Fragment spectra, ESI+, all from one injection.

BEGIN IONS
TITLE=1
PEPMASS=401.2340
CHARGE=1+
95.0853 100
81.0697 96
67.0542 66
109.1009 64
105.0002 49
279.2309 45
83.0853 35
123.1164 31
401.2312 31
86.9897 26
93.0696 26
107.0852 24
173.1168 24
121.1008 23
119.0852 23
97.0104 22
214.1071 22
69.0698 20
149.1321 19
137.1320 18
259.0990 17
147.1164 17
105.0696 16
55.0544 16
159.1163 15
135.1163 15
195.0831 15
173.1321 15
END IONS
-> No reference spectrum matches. No confident formula. Fragments with one fitting formula: 173.1321 C13H17+, 173.1168 C9H17O3+, 159.1163 C12H15+, 149.1321 C11H17+, 147.1164 C11H15+, 137.1320 C10H17+, 135.1163 C10H15+, 123.1164 C9H15+, 119.0852 C9H11+, 109.1009 C8H13+, 107.0852 C8H11+, 105.0696 C8H9+, 95.0853 C7H11+, 93.0696 C7H9+, 83.0853 C6H11+, 81.0697 C6H9+, 69.0698 C5H9+, 67.0542 C5H7+, 55.0544 C4H7+. RT = 6.3 min

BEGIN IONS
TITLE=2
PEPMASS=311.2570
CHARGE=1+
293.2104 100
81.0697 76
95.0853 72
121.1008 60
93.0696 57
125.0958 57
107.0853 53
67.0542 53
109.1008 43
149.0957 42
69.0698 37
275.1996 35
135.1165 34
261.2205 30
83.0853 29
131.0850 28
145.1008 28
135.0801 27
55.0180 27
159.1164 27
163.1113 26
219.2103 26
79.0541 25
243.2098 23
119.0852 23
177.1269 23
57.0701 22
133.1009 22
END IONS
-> Ion formula C19H35O3+; adduct and structure open. Estimated probability 1.00. RT = 6.5 min.
Peak formulas, by exact mass: 55.0180 = C3H3O+; 57.0701 = C4H9+; 67.0542 = C5H7+; 69.0698 = C5H9+; 79.0541 = C6H7+; 81.0697 = C6H9+; 83.0853 = C6H11+; 93.0696 = C7H9+; 95.0853 = C7H11+; 107.0853 = C8H11+; 109.1008 = C8H13+; 119.0852 = C9H11+ (loss of C10H24O3); 125.0958 = C8H13O+ (loss of C11H22O2); 131.0850 = C10H11+ (loss of C9H24O3); 133.1009 = C10H13+ (loss of C9H22O3); 135.0801 = C9H11O+ (loss of C10H24O2); 135.1165 = C10H15+ (loss of C9H20O3); 145.1008 = C11H13+ (loss of C8H22O3); 149.0957 = C10H13O+ (loss of C9H22O2); 159.1164 = C12H15+ (loss of C7H20O3); 163.1113 = C11H15O+ (loss of C8H20O2); 219.2103 = C16H27+ (loss of C3H8O3); 243.2098 = C18H27+ (loss of CH8O3); 261.2205 = C18H29O+ (loss of CH6O2)

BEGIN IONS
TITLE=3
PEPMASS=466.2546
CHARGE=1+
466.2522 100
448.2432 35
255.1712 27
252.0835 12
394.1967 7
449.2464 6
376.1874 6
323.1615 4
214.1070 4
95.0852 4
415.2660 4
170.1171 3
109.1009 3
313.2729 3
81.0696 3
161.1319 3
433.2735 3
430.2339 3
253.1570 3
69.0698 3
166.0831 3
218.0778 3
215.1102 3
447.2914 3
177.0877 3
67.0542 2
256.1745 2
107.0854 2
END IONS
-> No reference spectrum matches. Ranked ion formulas (unconfirmed): C21H41NO8P+ 0.79; C26H37NNaO5+ 0.21. If right, neutral C21H40NO8P, [M+H]+. Under C21H41NO8P+: fragment formulas: 448.2432 C21H39NO7P+, 430.2339 C21H37NO6P+, 394.1967 C17H33NO7P+, 376.1874 C17H31NO6P+, 323.1615 C14H28O6P+, 313.2729 C19H37O3+, 255.1712 C11H28O4P+, 253.1570 C18H21O+, 218.0778 C5H17NO6P+, 214.1070 C10H16NO4+, 170.1171 C9H16NO2+, 161.1319 C12H17+, 109.1009 C8H13+, 107.0854 C8H11+, 95.0852 C7H11+, 81.0696 C6H9+, 69.0698 C5H9+, 67.0542 C5H7+. Precursor loses H2O to 448.2432. RT = 6.4 min

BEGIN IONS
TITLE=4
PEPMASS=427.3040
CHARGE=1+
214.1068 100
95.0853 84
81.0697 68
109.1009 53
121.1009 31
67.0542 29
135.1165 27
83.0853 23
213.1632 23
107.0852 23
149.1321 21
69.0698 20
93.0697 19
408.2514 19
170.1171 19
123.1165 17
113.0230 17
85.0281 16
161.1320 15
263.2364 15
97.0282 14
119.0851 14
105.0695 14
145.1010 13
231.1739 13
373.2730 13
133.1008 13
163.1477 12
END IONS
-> Ion C24H43O6+, likely [M+H]+ of C24H42O6; structure open. Estimated probability 0.81. RT = 6.2 min.
Peak formulas, by exact mass: 67.0542 = C5H7+; 69.0698 = C5H9+; 81.0697 = C6H9+; 83.0853 = C6H11+; 85.0281 = C4H5O2+; 93.0697 = C7H9+; 95.0853 = C7H11+; 97.0282 = C5H5O2+; 105.0695 = C8H9+; 107.0852 = C8H11+; 109.1009 = C8H13+; 113.0230 = C5H5O3+; 119.0851 = C9H11+; 123.1165 = C9H15+; 133.1008 = C10H13+; 135.1165 = C10H15+; 145.1010 = C11H13+; 149.1321 = C11H17+; 161.1320 = C12H17+; 163.1477 = C12H19+; 213.1632 = C16H21+; 231.1739 = C16H23O+ (loss of C8H20O5); 263.2364 = C18H31O+ (loss of C6H12O5); 373.2730 = C24H37O3+ (loss of 3 H2O)

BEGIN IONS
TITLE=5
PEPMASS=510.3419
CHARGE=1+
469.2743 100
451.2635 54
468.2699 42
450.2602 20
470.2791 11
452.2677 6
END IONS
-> Tentative composition C28H48NO7+. Some main peaks are unassigned, so the spectrum may be mixed. RT = 6.5 min

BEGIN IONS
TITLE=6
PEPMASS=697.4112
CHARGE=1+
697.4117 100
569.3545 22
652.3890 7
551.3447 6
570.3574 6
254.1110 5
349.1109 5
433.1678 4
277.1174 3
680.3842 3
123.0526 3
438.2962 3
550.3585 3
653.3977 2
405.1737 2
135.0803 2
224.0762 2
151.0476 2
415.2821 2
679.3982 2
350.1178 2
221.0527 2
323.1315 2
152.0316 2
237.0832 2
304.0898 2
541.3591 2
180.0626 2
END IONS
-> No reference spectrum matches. No confident formula. Precursor loses NH3 to 680.3842, CH3NO to 652.3890. Fragments with one fitting formula: 135.0803 C9H11O+. RT = 6.6 min

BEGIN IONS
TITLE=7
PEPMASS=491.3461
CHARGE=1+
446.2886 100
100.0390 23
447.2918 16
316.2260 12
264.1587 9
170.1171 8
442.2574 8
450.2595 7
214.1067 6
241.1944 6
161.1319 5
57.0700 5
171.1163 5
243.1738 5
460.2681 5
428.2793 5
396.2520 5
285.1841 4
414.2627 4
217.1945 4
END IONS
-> Tentative composition C28H47N2O5+. Estimated probability 0.56. RT = 6.6 min.
Peak formulas, by exact mass: 57.0700 = C4H9+; 100.0390 = C4H6NO2+; 161.1319 = C12H17+; 170.1171 = C9H16NO2+; 171.1163 = C13H15+; 214.1067 = C10H16NO4+; 217.1945 = C16H25+; 241.1944 = C18H25+; 243.1738 = C17H23O+; 264.1587 = C15H22NO3+; 285.1841 = C19H25O2+; 316.2260 = C20H30NO2+ (loss of C8H17NO3); 396.2520 = C25H34NO3+ (loss of C3H13NO2); 414.2627 = C25H36NO4+ (loss of C3H11NO); 428.2793 = C26H38NO4+ (loss of C2H9NO); 446.2886 = C26H40NO5+ (loss of C2H7N)

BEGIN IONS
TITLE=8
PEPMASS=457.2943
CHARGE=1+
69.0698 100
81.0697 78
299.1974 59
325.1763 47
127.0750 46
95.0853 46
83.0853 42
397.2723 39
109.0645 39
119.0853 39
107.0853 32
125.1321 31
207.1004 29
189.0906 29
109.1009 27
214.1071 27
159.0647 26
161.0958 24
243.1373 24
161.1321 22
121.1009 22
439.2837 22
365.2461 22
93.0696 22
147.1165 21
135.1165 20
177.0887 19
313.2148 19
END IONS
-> Ion formula C28H41O5+; adduct and structure open. This scan alone may not settle the call. Estimated probability 0.94. RT = 6.5 min.
Peak formulas, by exact mass: 69.0698 = C5H9+; 81.0697 = C6H9+; 83.0853 = C6H11+; 93.0696 = C7H9+; 95.0853 = C7H11+; 107.0853 = C8H11+; 109.0645 = C7H9O+; 109.1009 = C8H13+; 119.0853 = C9H11+; 125.1321 = C9H17+; 127.0750 = C7H11O2+; 135.1165 = C10H15+; 147.1165 = C11H15+; 159.0647 = C7H11O4+; 161.0958 = C11H13O+; 161.1321 = C12H17+; 189.0906 = C12H13O2+; 207.1004 = C12H15O3+; 243.1373 = C16H19O2+; 313.2148 = C21H29O2+ (loss of C7H12O3); 365.2461 = C25H33O2+ (loss of C3H8O3); 397.2723 = C26H37O3+ (loss of C2H4O2); 439.2837 = C28H39O4+ (loss of H2O)

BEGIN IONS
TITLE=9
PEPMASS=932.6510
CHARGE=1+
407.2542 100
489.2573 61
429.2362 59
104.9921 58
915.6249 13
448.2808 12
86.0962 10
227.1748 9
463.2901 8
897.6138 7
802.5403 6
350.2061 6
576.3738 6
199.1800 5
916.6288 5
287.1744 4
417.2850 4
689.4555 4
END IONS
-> Tentative composition C48H86N9O9+. This scan alone may not settle the call. Estimated probability 0.77. RT = 6.2 min.
Peak formulas, by exact mass: 86.0962 = C5H12N+; 199.1800 = C11H23N2O+; 227.1748 = C12H23N2O2+; 287.1744 = C17H23N2O2+; 350.2061 = C18H28N3O4+; 429.2362 = C24H33N2O5+; 576.3738 = C30H50N5O6+; 802.5403 = C42H72N7O8+ (loss of C6H14N2O); 897.6138 = C48H81N8O8+ (loss of H2O + NH3); 915.6249 = C48H83N8O9+ (loss of NH3)

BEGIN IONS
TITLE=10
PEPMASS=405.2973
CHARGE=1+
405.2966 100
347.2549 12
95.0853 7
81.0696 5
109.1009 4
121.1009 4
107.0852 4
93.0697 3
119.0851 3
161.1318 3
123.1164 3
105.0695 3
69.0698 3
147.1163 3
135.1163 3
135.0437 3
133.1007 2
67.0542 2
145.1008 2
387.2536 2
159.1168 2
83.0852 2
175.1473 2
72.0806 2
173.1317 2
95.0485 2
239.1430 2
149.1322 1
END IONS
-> Tentative composition C25H41O4+. This ion alone may not settle the call. Estimated probability 0.66. RT = 6.0 min.
Peak formulas, by exact mass: 67.0542 = C5H7+; 69.0698 = C5H9+; 81.0696 = C6H9+; 83.0852 = C6H11+; 93.0697 = C7H9+; 95.0485 = C6H7O+; 95.0853 = C7H11+; 105.0695 = C8H9+; 107.0852 = C8H11+; 109.1009 = C8H13+; 119.0851 = C9H11+; 123.1164 = C9H15+; 133.1007 = C10H13+; 135.0437 = C8H7O2+; 135.1163 = C10H15+; 145.1008 = C11H13+; 147.1163 = C11H15+; 149.1322 = C11H17+; 159.1168 = C12H15+; 161.1318 = C12H17+; 173.1317 = C13H17+; 175.1473 = C13H19+; 405.2966 = precursor

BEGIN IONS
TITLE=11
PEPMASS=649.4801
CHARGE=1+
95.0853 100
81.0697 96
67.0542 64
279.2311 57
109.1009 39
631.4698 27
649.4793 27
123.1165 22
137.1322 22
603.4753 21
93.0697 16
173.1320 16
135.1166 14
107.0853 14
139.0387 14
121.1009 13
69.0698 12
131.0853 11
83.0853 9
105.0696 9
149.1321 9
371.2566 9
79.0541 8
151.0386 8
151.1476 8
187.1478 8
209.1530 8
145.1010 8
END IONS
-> Tentative composition C42H65O5+. Estimated probability 0.63. RT = 6.6 min.
Peak formulas, by exact mass: 67.0542 = C5H7+; 69.0698 = C5H9+; 79.0541 = C6H7+; 81.0697 = C6H9+; 83.0853 = C6H11+; 93.0697 = C7H9+; 95.0853 = C7H11+; 105.0696 = C8H9+; 107.0853 = C8H11+; 109.1009 = C8H13+; 123.1165 = C9H15+; 131.0853 = C10H11+; 135.1166 = C10H15+; 137.1322 = C10H17+; 139.0387 = C7H7O3+; 145.1010 = C11H13+; 149.1321 = C11H17+; 151.0386 = C8H7O3+; 151.1476 = C11H19+; 173.1320 = C13H17+; 187.1478 = C14H19+; 209.1530 = C13H21O2+; 279.2311 = C18H31O2+; 371.2566 = C24H35O3+; 603.4753 = C41H63O3+ (loss of CH2O2); 631.4698 = C42H63O4+ (loss of H2O); 649.4793 = precursor

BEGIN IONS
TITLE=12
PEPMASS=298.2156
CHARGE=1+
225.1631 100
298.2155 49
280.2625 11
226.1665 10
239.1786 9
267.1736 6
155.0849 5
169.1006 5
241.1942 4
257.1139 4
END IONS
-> Tentative composition C20H28NO+. Estimated probability 0.65. RT = 6.0 min.
Peak formulas, by exact mass: 155.0849 = C12H11+ (loss of C8H17NO); 169.1006 = C13H13+ (loss of C7H15NO); 225.1631 = C17H21+ (loss of C3H7NO); 239.1786 = C18H23+ (loss of C2H5NO); 241.1942 = C18H25+ (loss of C2H3NO); 267.1736 = C19H23O+ (loss of CH5N); 298.2155 = precursor

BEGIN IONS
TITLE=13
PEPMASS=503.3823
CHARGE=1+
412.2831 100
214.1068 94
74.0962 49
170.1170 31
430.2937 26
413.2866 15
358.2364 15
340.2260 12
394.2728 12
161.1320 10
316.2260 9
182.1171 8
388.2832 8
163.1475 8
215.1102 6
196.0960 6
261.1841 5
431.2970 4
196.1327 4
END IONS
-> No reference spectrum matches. Ranked ion formulas (unconfirmed): C30H51N2O4+ 0.14. Fragments with one fitting formula: 170.1170 C9H16NO2+, 163.1475 C12H19+, 161.1320 C12H17+, 74.0962 C4H12N+. RT = 6.4 min

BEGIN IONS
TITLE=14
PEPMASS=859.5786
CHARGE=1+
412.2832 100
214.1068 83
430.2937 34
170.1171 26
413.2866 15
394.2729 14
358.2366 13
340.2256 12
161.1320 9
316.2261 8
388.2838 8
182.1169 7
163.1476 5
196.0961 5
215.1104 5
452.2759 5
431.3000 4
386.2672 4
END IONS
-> Tentative composition C52H79N2O8+. This ion alone may not settle the call. Estimated probability 0.89. RT = 6.4 min.
Peak formulas, by exact mass: 161.1320 = C12H17+; 163.1476 = C12H19+; 170.1171 = C9H16NO2+; 182.1169 = C10H16NO2+; 196.0961 = C10H14NO3+; 214.1068 = C10H16NO4+; 316.2261 = C20H30NO2+; 340.2256 = C22H30NO2+; 358.2366 = C22H32NO3+; 386.2672 = C24H36NO3+; 388.2838 = C24H38NO3+; 394.2729 = C26H36NO2+; 412.2832 = C26H38NO3+; 430.2937 = C26H40NO4+

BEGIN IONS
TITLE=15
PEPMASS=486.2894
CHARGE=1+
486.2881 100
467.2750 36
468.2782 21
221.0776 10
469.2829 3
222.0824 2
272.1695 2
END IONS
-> Ion formula C29H41O6+; adduct and structure open. The selected precursor is its M+1 isotope peak. RT = 6.0 min

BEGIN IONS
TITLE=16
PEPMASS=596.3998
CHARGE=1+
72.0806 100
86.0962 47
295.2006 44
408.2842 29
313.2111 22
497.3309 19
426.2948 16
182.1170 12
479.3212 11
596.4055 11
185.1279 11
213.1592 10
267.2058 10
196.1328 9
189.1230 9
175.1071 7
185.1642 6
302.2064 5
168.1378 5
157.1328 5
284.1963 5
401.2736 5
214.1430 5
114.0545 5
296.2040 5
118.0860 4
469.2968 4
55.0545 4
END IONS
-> Tentatively Isariin B, CCCCCCC1CC(=O)NCC(=O)NC(C(C)C)C(=O)NC(CC(C)C)C(=O)NC(C)C(=O)NC(C(C)C)C(=O)O1 or a related isomer (C30H53N5O7, [M+H]+). Class: Peptidomimetics. Estimated probability 0.51. RT = 6.0 min.
Structure candidates for C30H53N5O7 [M+H]+, most likely first: Isariin B, CCCCCCC1CC(=O)NCC(=O)NC(C(C)C)C(=O)NC(CC(C)C)C(=O)NC(C)C(=O)NC(C(C)C)C(=O)O1 (0.29); CCCCC(C)C1CC(=O)NCC(=O)NC(C(C)C)C(=O)NC(CC(C)C)C(=O)NC(C)C(=O)NC(C(C)C)C(=O)O1 (0.19); not listed (0.52)
Peak formulas, by exact mass: 55.0545 = C4H7+; 72.0806 = C4H10N+; 86.0962 = C5H12N+; 114.0545 = C5H8NO2+; 118.0860 = C5H12NO2+; 157.1328 = C8H17N2O+; 168.1378 = C10H18NO+; 175.1071 = C7H15N2O3+; 182.1170 = C10H16NO2+; 185.1279 = C9H17N2O2+; 185.1642 = C10H21N2O+; 189.1230 = C8H17N2O3+; 196.1328 = C11H18NO2+; 213.1592 = C11H21N2O2+; 214.1430 = C11H20NO3+; 267.2058 = C15H27N2O2+; 284.1963 = C14H26N3O3+; 295.2006 = C16H27N2O3+; 302.2064 = C14H28N3O4+; 313.2111 = C16H29N2O4+; 401.2736 = C19H37N4O5+ (loss of C11H17NO2); 408.2842 = C22H38N3O4+ (loss of C8H16N2O3); 426.2948 = C22H40N3O5+ (loss of C8H14N2O2); 479.3212 = C25H43N4O5+ (loss of C5H11NO2); 497.3309 = C25H45N4O6+ (loss of C5H9NO); 596.4055 = precursor

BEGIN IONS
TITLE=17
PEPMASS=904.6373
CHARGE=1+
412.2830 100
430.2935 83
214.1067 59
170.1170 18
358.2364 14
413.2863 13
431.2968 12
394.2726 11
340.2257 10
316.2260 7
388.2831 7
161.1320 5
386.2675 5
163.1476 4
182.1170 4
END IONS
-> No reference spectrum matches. No confident formula. Fragments with one fitting formula: 170.1170 C9H16NO2+, 161.1320 C12H17+. RT = 6.4 min

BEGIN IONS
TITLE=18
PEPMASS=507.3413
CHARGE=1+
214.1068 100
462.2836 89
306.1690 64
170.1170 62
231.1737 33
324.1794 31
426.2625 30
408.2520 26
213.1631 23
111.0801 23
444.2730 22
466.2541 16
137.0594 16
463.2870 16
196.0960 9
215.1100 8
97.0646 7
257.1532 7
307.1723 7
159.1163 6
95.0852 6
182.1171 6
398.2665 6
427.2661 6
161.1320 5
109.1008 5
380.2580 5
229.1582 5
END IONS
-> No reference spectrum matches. Ranked ion formulas (unconfirmed): C28H47N2O6+ 0.71. Under C28H47N2O6+: main product ions: 462.2836 C26H40NO6+, 444.2730 C26H38NO5+, 426.2625 C26H36NO4+, 408.2520 C26H34NO3+, 398.2665 C25H36NO3+, 380.2580 C25H34NO2+, 324.1794 C17H26NO5+, 306.1690 C17H24NO4+, 257.1532 C17H21O2+, 231.1737 C16H23O+, 229.1582 C16H21O+, 214.1068 C10H16NO4+, 213.1631 C16H21+, 196.0960 C10H14NO3+, 182.1171 C10H16NO2+, 170.1170 C9H16NO2+, 161.1320 C12H17+, 159.1163 C12H15+, 137.0594 C8H9O2+, 111.0801 C7H11O+, 109.1008 C8H13+, 97.0646 C6H9O+, 95.0852 C7H11+. Precursor loses C2H7N to 462.2836. RT = 6.0 min

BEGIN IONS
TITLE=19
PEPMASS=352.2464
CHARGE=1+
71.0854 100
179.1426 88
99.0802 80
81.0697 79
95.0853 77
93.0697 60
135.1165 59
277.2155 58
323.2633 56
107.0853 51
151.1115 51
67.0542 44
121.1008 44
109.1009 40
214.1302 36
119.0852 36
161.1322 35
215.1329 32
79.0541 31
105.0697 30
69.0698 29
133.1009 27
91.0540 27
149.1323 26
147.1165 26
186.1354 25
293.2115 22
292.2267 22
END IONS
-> Tentatively the lipid FA 18:3;O amide of glycine (C20H33NO4, [M+H]+). Estimated probability 0.68. RT = 6.2 min.
Peak formulas, by exact mass: 67.0542 = C5H7+; 69.0698 = C5H9+; 71.0854 = C5H11+; 79.0541 = C6H7+; 81.0697 = C6H9+; 91.0540 = C7H7+; 93.0697 = C7H9+; 95.0853 = C7H11+; 99.0802 = C6H11O+; 105.0697 = C8H9+; 107.0853 = C8H11+; 109.1009 = C8H13+; 119.0852 = C9H11+; 133.1009 = C10H13+; 135.1165 = C10H15+; 147.1165 = C11H15+; 149.1323 = C11H17+; 151.1115 = C10H15O+; 161.1322 = C12H17+ (loss of C8H17NO4); 179.1426 = C12H19O+ (loss of C8H15NO3); 277.2155 = C18H29O2+ (loss of C2H5NO2); 292.2267 = C18H30NO2+ (loss of C2H4O2)

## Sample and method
Sample origin: Alternaria
MS platform: Q Exactive
This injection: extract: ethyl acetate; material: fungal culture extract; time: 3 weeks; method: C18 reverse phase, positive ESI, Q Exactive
Study: Chemical and Genetic Fungal Diversity
